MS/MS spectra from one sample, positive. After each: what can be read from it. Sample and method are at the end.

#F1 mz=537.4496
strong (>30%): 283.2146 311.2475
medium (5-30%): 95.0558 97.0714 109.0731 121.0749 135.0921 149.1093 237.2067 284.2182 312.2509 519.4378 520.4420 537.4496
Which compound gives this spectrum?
Precursor loses H2O to 519.4378. Fragments with one fitting formula: 135.0921 C8H11N2+. Observed at 6.4 min.

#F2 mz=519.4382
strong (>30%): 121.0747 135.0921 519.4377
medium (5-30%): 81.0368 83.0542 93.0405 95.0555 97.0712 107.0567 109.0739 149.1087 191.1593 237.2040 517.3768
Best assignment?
Fragments with one fitting formula: 135.0921 C8H11N2+. Observed at 6.4 min.

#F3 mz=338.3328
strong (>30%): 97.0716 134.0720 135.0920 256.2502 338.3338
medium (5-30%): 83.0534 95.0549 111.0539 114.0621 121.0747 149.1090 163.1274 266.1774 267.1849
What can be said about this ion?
Fragments with one fitting formula: 135.0920 C8H11N2+. Observed at 5.9 min.

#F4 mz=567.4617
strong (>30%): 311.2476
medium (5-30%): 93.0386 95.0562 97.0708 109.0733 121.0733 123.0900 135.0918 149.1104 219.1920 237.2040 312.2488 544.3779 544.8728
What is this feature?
Fragments with one fitting formula: 135.0918 C8H11N2+. Observed at 6.3 min.

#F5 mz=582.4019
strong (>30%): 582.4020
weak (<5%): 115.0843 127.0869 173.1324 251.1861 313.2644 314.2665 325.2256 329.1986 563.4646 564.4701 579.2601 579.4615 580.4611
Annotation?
Fragments with one fitting formula: 173.1324 C13H17+, 127.0869 C6H11N2O+. Observed at 6.0 min.

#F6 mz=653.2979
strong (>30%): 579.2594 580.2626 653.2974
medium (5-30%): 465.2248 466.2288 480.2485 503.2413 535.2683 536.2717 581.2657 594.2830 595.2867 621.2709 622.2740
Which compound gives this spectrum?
C37H41N4O7+; most likely C37H40N4O7 as [M+H]+. No structure assigned. Observed at 5.8 min.
Ranked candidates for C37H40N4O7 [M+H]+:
13% C=Cc1c2[nH]c(c1C)C=C1N=C(C(=C(O)C(=O)OC)C3=NC(=CC4=NC(=C2)C(C)=C4CC)C(C)=C3C(=O)OC)C(CCC(=O)OC)C1C
87% none of these
Peak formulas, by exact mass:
653.2974 precursor
621.2709 C36H37N4O6+ (CH4O lost)
579.2594 C34H35N4O5+ (C3H6O2 lost)
480.2485 C27H34N3O5+ (C10H7NO2 lost)
465.2248 C26H31N3O5+•

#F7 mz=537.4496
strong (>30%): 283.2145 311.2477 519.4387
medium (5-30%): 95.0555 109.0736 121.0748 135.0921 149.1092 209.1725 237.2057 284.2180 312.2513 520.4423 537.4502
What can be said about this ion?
Precursor loses H2O to 519.4387. Fragments with one fitting formula: 135.0921 C8H11N2+. Observed at 6.4 min.

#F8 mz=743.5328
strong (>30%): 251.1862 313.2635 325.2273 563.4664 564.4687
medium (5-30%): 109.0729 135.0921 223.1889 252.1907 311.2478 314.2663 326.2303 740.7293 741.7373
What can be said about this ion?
Precursor loses C6H12O6 to 563.4664. Fragments with one fitting formula: 135.0921 C8H11N2+. Observed at 6.0 min.

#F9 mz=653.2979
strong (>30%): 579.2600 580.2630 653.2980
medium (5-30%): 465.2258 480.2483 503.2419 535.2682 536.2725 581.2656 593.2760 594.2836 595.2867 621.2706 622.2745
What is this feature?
C37H41N4O7+; most likely C37H40N4O7 as [M+H]+. No structure assigned. Observed at 5.7 min.
Ranked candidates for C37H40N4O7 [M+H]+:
13% C=Cc1c2[nH]c(c1C)C=C1N=C(C(=C(O)C(=O)OC)C3=NC(=CC4=NC(=C2)C(C)=C4CC)C(C)=C3C(=O)OC)C(CCC(=O)OC)C1C
87% none of these
Peak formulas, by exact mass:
653.2980 precursor
621.2706 C36H37N4O6+ (CH4O lost)
593.2760 C35H37N4O5+ (C2H4O2 lost)
579.2600 C34H35N4O5+ (C3H6O2 lost)
503.2419 C31H35O6+ (C6H6N4O lost)
480.2483 C27H34N3O5+ (C10H7NO2 lost)

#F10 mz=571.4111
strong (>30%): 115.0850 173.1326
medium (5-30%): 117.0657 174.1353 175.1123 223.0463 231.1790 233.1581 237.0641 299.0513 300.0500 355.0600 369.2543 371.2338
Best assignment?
Fragments with one fitting formula: 173.1326 C13H17+, 117.0657 C4H9N2O2+. Observed at 6.0 min.

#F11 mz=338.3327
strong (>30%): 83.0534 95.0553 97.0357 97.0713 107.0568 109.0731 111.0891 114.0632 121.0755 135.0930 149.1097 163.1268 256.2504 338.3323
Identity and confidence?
Fragments with one fitting formula: 121.0755 C7H9N2+. Observed at 6.0 min.

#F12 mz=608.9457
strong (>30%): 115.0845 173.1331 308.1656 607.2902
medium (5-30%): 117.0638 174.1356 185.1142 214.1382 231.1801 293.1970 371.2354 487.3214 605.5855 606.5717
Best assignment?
Fragments with one fitting formula: 173.1331 C13H17+. Observed at 6.4 min.

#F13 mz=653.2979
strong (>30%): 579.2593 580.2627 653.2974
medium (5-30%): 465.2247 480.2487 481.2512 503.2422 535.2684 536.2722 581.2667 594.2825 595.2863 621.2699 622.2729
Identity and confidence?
C37H41N4O7+; most likely C37H40N4O7 as [M+H]+. No structure assigned. Observed at 5.8 min.
Ranked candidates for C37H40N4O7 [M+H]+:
13% C=Cc1c2[nH]c(c1C)C=C1N=C(C(=C(O)C(=O)OC)C3=NC(=CC4=NC(=C2)C(C)=C4CC)C(C)=C3C(=O)OC)C(CCC(=O)OC)C1C
87% none of these
Peak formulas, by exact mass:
653.2974 precursor
621.2699 C36H37N4O6+ (CH4O lost)
594.2825 C35H38N4O5+•
579.2593 C34H35N4O5+ (C3H6O2 lost)
480.2487 C27H34N3O5+ (C10H7NO2 lost)
465.2247 C26H31N3O5+•

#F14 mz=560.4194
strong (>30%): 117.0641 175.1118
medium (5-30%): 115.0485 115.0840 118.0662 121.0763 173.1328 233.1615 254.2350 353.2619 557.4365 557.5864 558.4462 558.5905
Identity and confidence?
Fragments with one fitting formula: 173.1328 C13H17+, 121.0763 C7H9N2+. Observed at 6.1 min.

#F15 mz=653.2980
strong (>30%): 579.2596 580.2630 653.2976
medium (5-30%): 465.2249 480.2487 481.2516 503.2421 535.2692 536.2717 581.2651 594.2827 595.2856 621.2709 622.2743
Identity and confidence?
C37H41N4O7+; most likely C37H40N4O7 as [M+H]+. No structure assigned. Observed at 5.8 min.
Ranked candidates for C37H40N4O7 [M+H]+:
13% C=Cc1c2[nH]c(c1C)C=C1N=C(C(=C(O)C(=O)OC)C3=NC(=CC4=NC(=C2)C(C)=C4CC)C(C)=C3C(=O)OC)C(CCC(=O)OC)C1C
87% none of these
Peak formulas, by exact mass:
653.2976 precursor
621.2709 C36H37N4O6+ (CH4O lost)
579.2596 C34H35N4O5+ (C3H6O2 lost)
503.2421 C31H35O6+ (C6H6N4O lost)
480.2487 C27H34N3O5+ (C10H7NO2 lost)
465.2249 C26H31N3O5+•

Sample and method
Species: Moorena bouillonii
Acquired on: impact HD
Study design: Crude extracts of field-collected -cultured Moorena bouillonii and related Lyngbya cyanobacteria from many tropical sites were profiled by LC-MS/MS for molecular networking. Samples include QC and analysis blanks; sites include shrimp-associated and non-associated collections.
Setting: Solomon Islands
Shrimp association: shrimp
Material: cyanobacterial biomass
Extract: dichloromethane-methanol (2:1)
Dataset: Moorena bouillonii extracts
